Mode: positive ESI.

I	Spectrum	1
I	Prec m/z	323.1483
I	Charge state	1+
105.070; 17 = C8H9+ | 109.065; 15 = C7H9O+
123.081; 15 | 124.076; 15
145.101; 16 | 157.101; 15 = C12H13+
159.117; 15 = C12H15+ | 175.112; 15 = C12H15O+
217.121; 18 | 237.124; 18
241.122; 16 = C16H17O2+ | 259.132; 18
287.128; 19 = C17H19O4+ | 287.164; 21
305.140; 40 | 305.177; 17
306.136; 16 | 323.149; 100 = C17H23O6+ precursor
Call: Composition C17H23O6+; not identified further. Estimated probability 0.98. RT = 279 s

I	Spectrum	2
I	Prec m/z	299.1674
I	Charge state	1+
81.070; 21 = C6H9+ | 93.070; 17 = C7H9+
95.086; 18 = C7H11+ | 105.070; 7 = C8H9+
107.086; 16 = C8H11+ | 121.065; 7 = C8H9O+
121.101; 9 | 123.117; 18 = C9H15+
131.016; 10 = C5H7O2S+ | 131.086; 9 = C10H11+
143.016; 19 = C6H7O2S+ | 145.101; 7
163.075; 9 = C10H11O2+ | 173.132; 25 = C13H17+
198.112; 9 | 199.116; 16 = C11H19OS+
281.194; 9 | 299.168; 100 = C16H27O3S+ precursor
Call: Best ion formula, uncertain: C16H27O3S+. Estimated probability 0.75. RT = 269 s

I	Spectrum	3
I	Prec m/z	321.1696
107.086; 44 = C8H11+ | 109.065; 46 = C7H9O+
119.086; 39 = C9H11+ | 145.101; 42
157.101; 39 = C12H13+ | 159.117; 45 = C12H15+
171.117; 46 = C13H15+ | 173.096; 54 = C12H13O+
187.112; 38 = C13H15O+ | 215.106; 39 = C14H15O2+
229.122; 43 | 243.137; 55
257.153; 68 | 275.131; 46
285.149; 59 = C18H21O3+ | 303.128; 83
303.162; 100 | 304.119; 45
Call: Ion C18H25O5+, likely [M+H]+ of C18H24O5; structure open. Estimated probability 0.87. RT = 281 s

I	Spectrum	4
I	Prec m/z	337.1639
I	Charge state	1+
109.065; 13 = C7H9O+ | 119.086; 13 = C9H11+
124.076; 14 | 157.101; 14 = C12H13+
171.117; 17 = C13H15+ | 173.096; 14 = C12H13O+
185.132; 14 = C14H17+ | 213.127; 15 = C15H17O+
217.121; 12 | 227.143; 13 = C16H19O+
231.137; 14 | 255.138; 19 = C17H19O2+
273.149; 22 = C17H21O3+ | 301.144; 31 = C18H21O4+
319.120; 16 | 319.157; 41
320.151; 19 | 337.165; 100 = C18H25O6+ precursor
Call: Ion C18H25O6+, likely [M+H]+ of C18H24O6; structure open. Estimated probability 0.94. RT = 274 s

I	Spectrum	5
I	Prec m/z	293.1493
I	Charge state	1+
124.076; 10 = C7H10NO+ | 138.091; 4 = C8H12NO+
152.071; 8 = C8H10NO2+ | 159.117; 4 = C12H15+
160.076; 5 = C10H10NO+ | 187.113; 5 = C13H15O+
205.099; 6 | 206.081; 24 = C11H12NO3+
220.097; 13 = C12H14NO3+ | 223.108; 8 = C11H15N2O3+
229.121; 4 | 230.117; 8 = C14H16NO2+
247.145; 4 = C14H19N2O2+ | 248.128; 24 = C14H18NO3+
258.113; 6 = C15H16NO3+ | 275.138; 12
276.123; 8 = C15H18NO4+ | 293.151; 100 = C15H21N2O4+ precursor
Call: Composition C15H21N2O4+; not identified further. This scan alone may not settle the call. Estimated probability 0.97. RT = 273 s

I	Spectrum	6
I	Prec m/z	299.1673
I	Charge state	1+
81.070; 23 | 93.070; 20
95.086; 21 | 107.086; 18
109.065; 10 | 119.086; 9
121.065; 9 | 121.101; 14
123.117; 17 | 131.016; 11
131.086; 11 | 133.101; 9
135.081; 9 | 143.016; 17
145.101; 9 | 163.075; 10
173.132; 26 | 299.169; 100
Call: By mass alone: 135.081 C9H11O+, 123.117 C9H15+, 121.065 C8H9O+, 119.086 C9H11+, 109.065 C7H9O+, 107.086 C8H11+, 95.086 C7H11+, 93.070 C7H9+, 81.070 C6H9+. Formula: undetermined. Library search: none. RT = 275 s

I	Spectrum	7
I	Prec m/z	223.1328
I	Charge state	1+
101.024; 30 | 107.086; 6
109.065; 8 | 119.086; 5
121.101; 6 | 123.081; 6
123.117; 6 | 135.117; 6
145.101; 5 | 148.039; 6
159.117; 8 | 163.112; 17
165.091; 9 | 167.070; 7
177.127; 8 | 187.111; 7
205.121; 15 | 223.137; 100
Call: Losses from the precursor: 2 H2O to 187.111, CH2O2 to 177.127, C2H4O2 to 163.112, CH2O2 + H2O to 159.117. By mass alone: 163.112 C11H15O+, 159.117 C12H15+, 135.117 C10H15+, 123.117 C9H15+, 119.086 C9H11+, 109.065 C7H9O+, 107.086 C8H11+, 101.024 C4H5O3+. Formula: undetermined. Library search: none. RT = 264 s

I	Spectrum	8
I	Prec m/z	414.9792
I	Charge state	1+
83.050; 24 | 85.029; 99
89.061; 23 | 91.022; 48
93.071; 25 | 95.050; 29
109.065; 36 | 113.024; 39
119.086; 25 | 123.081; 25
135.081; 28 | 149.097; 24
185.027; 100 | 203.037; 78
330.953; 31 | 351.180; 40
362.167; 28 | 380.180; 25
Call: By mass alone: 149.097 C10H13O+, 135.081 C9H11O+, 113.024 C5H5O3+, 109.065 C7H9O+, 95.050 C6H7O+, 85.029 C4H5O2+. Formula: undetermined. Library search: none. RT = 274 s

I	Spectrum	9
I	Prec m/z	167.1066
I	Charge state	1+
79.055; 7 = C6H7+ | 81.070; 5 = C6H9+
84.960; 100 | 91.055; 6 = C7H7+
93.070; 12 = C7H9+ | 102.971; 22
107.086; 36 = C8H11+ | 109.065; 26 = C7H9O+
120.981; 9 | 121.101; 18
123.081; 4 | 125.060; 9 = C7H9O2+
125.096; 6 = C8H13O+ | 125.986; 4
131.086; 14 = C10H11+ | 143.997; 6
149.096; 29 = C10H13O+ | 167.107; 46 = C10H15O2+ precursor
Call: Composition C10H15O2+; not identified further. May be an in-source fragment. Estimated probability 0.99. RT = 281 s

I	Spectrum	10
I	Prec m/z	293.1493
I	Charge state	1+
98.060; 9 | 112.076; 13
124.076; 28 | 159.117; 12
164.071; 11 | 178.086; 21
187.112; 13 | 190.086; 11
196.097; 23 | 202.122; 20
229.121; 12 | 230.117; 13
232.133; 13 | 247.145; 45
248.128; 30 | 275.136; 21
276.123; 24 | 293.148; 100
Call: Losses from the precursor: NH3 to 276.123, CH3NO to 248.128, CH2O2 to 247.145. By mass alone: 159.117 C12H15+, 124.076 C7H10NO+, 112.076 C6H10NO+, 98.060 C5H8NO+. Formula: undetermined. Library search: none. RT = 280 s

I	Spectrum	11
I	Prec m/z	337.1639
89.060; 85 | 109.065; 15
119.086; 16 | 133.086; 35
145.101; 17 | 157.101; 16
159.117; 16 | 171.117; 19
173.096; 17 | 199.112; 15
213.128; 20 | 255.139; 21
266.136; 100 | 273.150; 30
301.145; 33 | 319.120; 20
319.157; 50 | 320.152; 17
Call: Losses from the precursor: C6H12O6 to 157.101. By mass alone: 171.117 C13H15+, 159.117 C12H15+, 157.101 C12H13+, 119.086 C9H11+, 109.065 C7H9O+, 89.060 C4H9O2+. Formula: undetermined. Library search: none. RT = 282 s

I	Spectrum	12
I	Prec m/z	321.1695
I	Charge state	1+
105.070; 18 = C8H9+ | 107.086; 19 = C8H11+
119.086; 22 = C9H11+ | 145.101; 23
159.117; 22 = C12H15+ | 171.117; 20 = C13H15+
173.096; 18 = C12H13O+ | 182.027; 26
215.143; 18 = C15H19O+ | 229.122; 19 = C15H17O2+
243.137; 25 | 257.153; 34
275.129; 20 | 275.165; 23 = C17H23O3+
285.149; 32 = C18H21O3+ | 303.125; 33
303.161; 51 | 321.172; 100 = C18H25O5+ precursor
Call: Ion C18H25O5+, likely [M+H]+ of C18H24O5; structure open. Estimated probability 0.89. RT = 308 s

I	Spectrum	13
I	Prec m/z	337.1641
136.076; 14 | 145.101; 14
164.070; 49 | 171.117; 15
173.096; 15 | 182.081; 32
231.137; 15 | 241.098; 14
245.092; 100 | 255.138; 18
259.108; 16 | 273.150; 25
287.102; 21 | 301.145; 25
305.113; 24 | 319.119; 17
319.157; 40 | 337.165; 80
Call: Ion C18H25O6+, likely [M+H]+ of C18H24O6; structure open. RT = 297 s

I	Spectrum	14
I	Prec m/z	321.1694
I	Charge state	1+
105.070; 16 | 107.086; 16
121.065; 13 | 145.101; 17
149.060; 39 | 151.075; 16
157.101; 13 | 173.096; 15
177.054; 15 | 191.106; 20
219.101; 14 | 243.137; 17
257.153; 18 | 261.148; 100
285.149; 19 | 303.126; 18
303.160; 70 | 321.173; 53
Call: Losses from the precursor: H2O to 303.160, 2 H2O to 285.149, C2H4O2 to 261.148, CH2O2 + H2O to 257.153. By mass alone: 157.101 C12H13+, 121.065 C8H9O+, 107.086 C8H11+, 105.070 C8H9+. Formula: undetermined. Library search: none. RT = 295 s

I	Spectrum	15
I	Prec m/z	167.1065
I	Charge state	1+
79.055; 8 = C6H7+ | 81.070; 9 = C6H9+
84.960; 100 | 91.055; 7 = C7H7+
93.070; 20 = C7H9+ | 102.971; 21
105.070; 7 = C8H9+ | 107.086; 55 = C8H11+
109.065; 20 = C7H9O+ | 120.981; 10
121.065; 6 = C8H9O+ | 121.101; 28
123.081; 7 | 131.086; 7 = C10H11+
137.096; 20 = C9H13O+ | 143.997; 6
149.096; 37 = C10H13O+ | 167.106; 31 = C10H15O2+ precursor
Call: Composition C10H15O2+; not identified further. Estimated probability 1.00. RT = 269 s

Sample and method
Source given for the study: environmental samples
Instrument: Q Exactive
Preparation in this study: Seawater spiked with xenobiotics, stored at pH 2 or pH 7 for 20 h, solid phase extraction on PPL resin, LC-MS on Q Exactive.
Dose: 1 ng
Time: 20 h
Storage ph: 7
Setting: coastal seawater pier
Treatment: xenobiotic mix spike
Material: seawater extracted on PPL resin
Data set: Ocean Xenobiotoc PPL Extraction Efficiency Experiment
